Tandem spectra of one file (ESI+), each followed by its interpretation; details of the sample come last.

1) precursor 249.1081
138.053(100)
136.046(40)
189.047(26)
191.039(26)
207.059(18)
83.009(9) = C2H4NaO2+
137.055(8)
247.081(7)
192.009(7)
231.135(7)
119.997(7)
186.075(7) = C7H9N5Na+ (loss of CH5NO2)
180.901(6)
190.050(6)
148.029(6)
185.055(6)
129.988(5)
143.042(5)
129.022(5)
142.945(5)
144.086(5)
181.007(5)
112.035(5)
171.034(5)
205.955(5)
152.051(4)
181.052(4)
191.080(4)
What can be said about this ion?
Ion formula probably C8H14N6NaO2+. This scan alone may not settle the call. Observed at 0.2 min.
Chance of each structure for C4H7N3O [2M+Na]+: 3-(N-Nitrosomethylamino)propionitrile, CN(CCC#N)N=O 11%; 2-cyanoethylurea, N#CCCNC(N)=O 3%; other 86%

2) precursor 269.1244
269.124(100) = C11H17N4O4+ precursor
156.076(85) = C6H10N3O2+
110.069(36)
251.114(9) = C11H15N4O3+ (loss of H2O)
223.120(8) = C10H15N4O2+ (loss of CH2O2)
114.054(6) = C5H8NO2+
111.072(6)
210.092(4)
83.057(4)
181.065(4)
112.085(4)
157.081(3)
173.057(3)
254.082(3)
170.028(3)
198.026(2)
112.063(2)
173.092(2)
181.106(2)
228.994(2)
233.099(2)
242.958(2)
164.082(2)
169.046(2)
243.005(2)
152.076(2)
159.021(2)
224.120(2)
What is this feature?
Likely N-Acetyl-L-carnosine, CC(=O)NCCC(=O)NC(Cc1cnc[nH]1)C(=O)O (C11H16N4O4, [M+H]+). Observed at 0.3 min.
Chance of each structure for C11H16N4O4 [M+H]+: N-Acetyl-L-carnosine, CC(=O)NCCC(=O)NC(Cc1cnc[nH]1)C(=O)O 86%; other 14%

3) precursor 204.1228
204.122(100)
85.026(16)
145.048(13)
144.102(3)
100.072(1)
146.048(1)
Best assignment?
Composition C9H18NO4+; not identified further. Observed at 0.3 min.

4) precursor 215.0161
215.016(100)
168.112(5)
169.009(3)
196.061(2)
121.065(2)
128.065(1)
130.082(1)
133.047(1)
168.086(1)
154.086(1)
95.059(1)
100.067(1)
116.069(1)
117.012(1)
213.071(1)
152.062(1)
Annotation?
Composition C6H8NaO7+; not identified further. This ion alone may not settle the call. Observed at 0.3 min.

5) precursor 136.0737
136.073(100) = C6H11NNaO+ precursor
119.046(19) = C6H8NaO+ (loss of NH3)
91.050(7)
109.061(3) = C5H10NaO+ (loss of HCN)
118.066(3)
111.001(2)
125.007(2)
Annotation?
C6H11NNaO+; most likely C6H11NO as [M+Na]+. No structure assigned. This scan alone may not settle the call. Observed at 0.4 min.
Chance of each structure for C6H11NO [M+Na]+: N-isopropylacrylamide, C=CC(=O)NC(C)C 29%; other 71%

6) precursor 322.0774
145.048(100) = C6H9O4+
258.063(39)
212.054(35) = C9H10NO5+
194.043(21) = C9H8NO4+
240.051(19) = C10H10NO6+ (loss of CH6O4)
276.069(14) = C10H14NO8+ (loss of CH2O2)
141.014(12)
130.048(12) = C5H8NO3+
304.067(11) = C11H14NO9+ (loss of H2O)
127.031(10)
159.031(8)
286.050(8)
241.056(7)
213.066(7)
213.026(6)
126.019(6) = C5H4NO3+
84.041(5)
166.040(5)
85.046(5)
102.051(5)
158.058(5)
158.912(5)
262.048(5)
121.894(4)
176.030(4)
183.083(4)
99.041(4)
181.038(4)
Annotation?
C11H16NO10+; most likely C11H15NO10 as [M+H]+. No structure assigned. Likely class: Carboxylic acids and derivatives. Observed at 0.4 min.
Chance of each structure for C11H15NO10 [M+H]+: O=C(O)CCC(NC(=O)CC(O)(CC(=O)O)C(=O)O)C(=O)O 14%; O=C(O)CCC(NC(CC(C(=O)O)C(=O)O)C(=O)O)C(=O)O (in silico) 5%; other 81%

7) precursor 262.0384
216.032(100) = C8H10NO4S+ (loss of CH2O2)
136.073(46)
262.039(34) = C9H12NO6S+ precursor
217.034(13)
182.076(9)
165.057(9)
218.138(8)
245.011(6) = C9H9O6S+ (loss of NH3)
226.998(5) = C9H7O5S+ (loss of H2O + NH3)
185.046(4)
218.029(4)
215.861(3)
123.045(3)
85.024(3)
203.000(3)
216.141(3)
246.993(3)
98.055(2)
217.866(2)
246.018(2)
119.052(2)
219.036(2)
87.040(2)
200.013(2)
218.001(2)
Identity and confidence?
Likely tyrosine O-sulfate, NC(Cc1ccc(OS(=O)(=O)O)cc1)C(=O)O (C9H11NO6S, [M+H]+). Likely class: Carboxylic acids and derivatives. Observed at 0.4 min.
Chance of each structure for C9H11NO6S [M+H]+: tyrosine O-sulfate, NC(Cc1ccc(OS(=O)(=O)O)cc1)C(=O)O 71%; other 29%

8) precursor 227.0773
185.067(100) = C6H9N4O3+ (loss of C2H2O)
181.070(29) = C7H9N4O2+ (loss of CH2O2)
157.071(21) = C5H9N4O2+ (loss of C3H2O2)
227.079(19) = C8H11N4O4+ precursor
209.067(14) = C8H9N4O3+ (loss of H2O)
167.056(7) = C6H7N4O2+ (loss of C2H4O2)
142.085(5)
186.071(4)
114.062(3)
182.079(3)
Identity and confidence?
Likely 5-Acetylamino-6-formylamino-3-methyluracil, CC(=O)Nc1c(NC=O)[nH]c(=O)n(C)c1=O (C8H10N4O4, [M+H]+). Likely class: Organonitrogen compounds. Observed at 0.4 min.
Chance of each structure for C8H10N4O4 [M+H]+: 5-Acetylamino-6-formylamino-3-methyluracil, CC(=O)Nc1c(NC=O)[nH]c(=O)n(C)c1=O 79%; other 21%

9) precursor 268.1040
136.059(100) = C4H10NO4+
268.103(42) = C10H14N5O4+ precursor
137.045(18) = C5H5N4O+
137.063(13)
204.968(4)
178.034(3)
211.988(3)
215.986(3)
140.031(3)
149.006(3)
171.060(3)
240.010(3)
198.132(3)
85.026(3)
97.100(3)
222.081(3)
84.054(3)
115.035(3)
116.987(2)
181.067(2)
139.047(2)
202.961(2)
119.048(2)
Which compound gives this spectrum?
[M+H]+ of C10H13N5O4; a weak lead is Adenosine, Nc1ncnc2c1ncn2C1OC(CO)C(O)C1O or something close to it. This scan alone may not settle the call. Observed at 0.4 min.
Chance of each structure for C10H13N5O4 [M+H]+: Adenosine, Nc1ncnc2c1ncn2C1OC(CO)C(O)C1O 24%; 2-(6-aminopurin-9-yl)-5-methoxyoxolane-3,4-diol, COC1OC(n2cnc3c(N)ncnc32)C(O)C1O 7%; 2-(hydroxymethyl)-5-(2-imino-1H-purin-9-yl)oxolane-3,4-diol, N=c1nc2c(c[nH]1)ncn2C1OC(CO)C(O)C1O 3%; other 66%

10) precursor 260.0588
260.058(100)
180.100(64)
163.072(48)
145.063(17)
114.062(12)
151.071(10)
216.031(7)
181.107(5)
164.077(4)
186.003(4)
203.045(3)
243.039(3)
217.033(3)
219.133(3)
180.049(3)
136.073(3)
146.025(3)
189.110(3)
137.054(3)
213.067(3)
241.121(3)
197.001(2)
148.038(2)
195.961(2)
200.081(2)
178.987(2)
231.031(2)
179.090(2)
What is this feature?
Composition C10H14NO5S+; not identified further. This scan alone may not settle the call. Observed at 0.4 min.

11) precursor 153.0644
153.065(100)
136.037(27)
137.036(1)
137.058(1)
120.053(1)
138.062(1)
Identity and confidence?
Composition C7H9N2O2+; not identified further. This scan alone may not settle the call. Observed at 0.4 min.

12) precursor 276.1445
276.145(100) = C12H22NO6+ precursor
217.070(14) = C9H13O6+ (loss of C3H9N)
85.026(10)
199.060(7) = C9H11O5+ (loss of C3H11NO)
115.035(5)
132.101(2) = C6H14NO2+
200.063(2)
144.101(2) = C7H14NO2+
218.075(2)
180.112(1)
98.981(1)
146.087(1)
252.897(1)
260.013(1)
145.100(1) = C11H13+
220.996(1)
258.149(1)
103.033(1)
136.917(1)
202.070(1) = C8H12NO5+ (loss of C4H10O)
87.039(1)
173.016(1)
215.907(1)
133.046(1)
146.992(1) = C4H3O6+
179.018(1)
190.958(1)
What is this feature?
Tentatively the lipid CAR 5:1;O2 (C12H21NO6, [M+H]+). Observed at 0.4 min.

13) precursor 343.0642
167.030(100) = C6H8NaO4+
343.064(100) = C12H16NaO10+ precursor
199.019(27) = C6H8NaO6+
163.076(10) = C10H11O2+
153.076(8) = C5H13O5+
168.040(8)
185.043(8)
142.949(5)
163.052(5)
105.035(5)
198.081(5)
295.062(5)
284.261(4)
175.049(4)
200.105(4)
279.044(4)
234.889(4)
278.984(4)
147.033(4)
299.034(4)
198.995(3)
209.089(3)
244.993(3)
133.048(3)
149.132(3)
242.026(3)
137.050(3)
239.156(3)
Annotation?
Ion formula probably C12H16NaO10+. This scan alone may not settle the call. Observed at 0.4 min.

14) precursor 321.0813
145.047(100) = C6H9O4+
146.053(13)
141.017(12) = C6H5O4+
159.028(6) = C6H7O5+
127.038(5) = C6H7O3+
99.042(4)
128.039(3)
321.080(3) = C12H17O10+ precursor
85.024(3)
277.076(3)
131.029(2)
Best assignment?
C12H17O10+; most likely C12H16O10 as [M+H]+. No structure assigned. Likely class: Organooxygen compounds. Observed at 0.5 min.

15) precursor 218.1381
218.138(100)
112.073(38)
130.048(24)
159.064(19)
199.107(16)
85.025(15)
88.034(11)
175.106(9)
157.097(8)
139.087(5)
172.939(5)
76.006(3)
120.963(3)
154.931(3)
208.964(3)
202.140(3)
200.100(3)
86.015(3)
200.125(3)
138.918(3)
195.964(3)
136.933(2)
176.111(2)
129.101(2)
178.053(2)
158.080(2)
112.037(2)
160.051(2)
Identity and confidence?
Ion formula probably C10H20NO4+. Observed at 0.5 min.

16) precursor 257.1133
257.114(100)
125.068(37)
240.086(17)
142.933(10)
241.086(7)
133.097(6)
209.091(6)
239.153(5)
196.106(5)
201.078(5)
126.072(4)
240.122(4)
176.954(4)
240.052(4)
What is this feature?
Ion formula probably C11H17N2O5+. Observed at 0.5 min.

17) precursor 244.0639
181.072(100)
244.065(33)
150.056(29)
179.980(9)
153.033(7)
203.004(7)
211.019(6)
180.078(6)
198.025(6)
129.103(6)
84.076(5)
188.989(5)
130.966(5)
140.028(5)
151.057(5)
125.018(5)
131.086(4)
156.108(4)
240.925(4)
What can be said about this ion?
Ranked ion formulas (unconfirmed): C10H14NO4S+ (score 0.13, explains 50%). Observed at 0.5 min.

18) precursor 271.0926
139.048(100)
271.092(23) = C11H15N2O6+ precursor
133.047(22) = C5H9O4+
140.052(21)
140.031(12)
122.020(9)
173.055(7) = C6H9N2O4+ (loss of C5H6O2)
195.083(7)
211.098(6)
154.942(5)
190.987(5)
121.037(5)
86.000(4)
123.020(4)
190.085(4)
194.114(4)
208.095(4)
228.967(4)
266.985(4)
127.038(4)
What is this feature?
C11H15N2O6+; most likely C11H14N2O6 as [M+H]+. No structure assigned. Observed at 0.5 min.
Chance of each structure for C11H14N2O6 [M+H]+: 1 Beta-ribofuranosylpyridin-4-one 3-carboxamide, NC(=O)c1cn(C2OC(CO)C(O)C2O)ccc1=O 13%; NC(=O)c1cccn(C2OC(CO)C(O)C2O)c1=O 6%; other 81%

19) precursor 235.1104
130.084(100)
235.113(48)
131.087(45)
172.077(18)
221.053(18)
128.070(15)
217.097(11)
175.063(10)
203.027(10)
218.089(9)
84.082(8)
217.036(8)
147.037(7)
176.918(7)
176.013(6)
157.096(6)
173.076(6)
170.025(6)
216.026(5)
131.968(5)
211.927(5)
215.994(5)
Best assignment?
Ranked ion formulas (unconfirmed): C9H19N2O3S+ (score 0.23, explains 44%). Low-mass fragments fit 84.082 C5H10N+. Observed at 0.5 min.

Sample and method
Sample origin: Homo sapiens
Instrument: maXis
Material: urine
Clinical group: healthy
Dataset: DrugMetabolism
Keywords: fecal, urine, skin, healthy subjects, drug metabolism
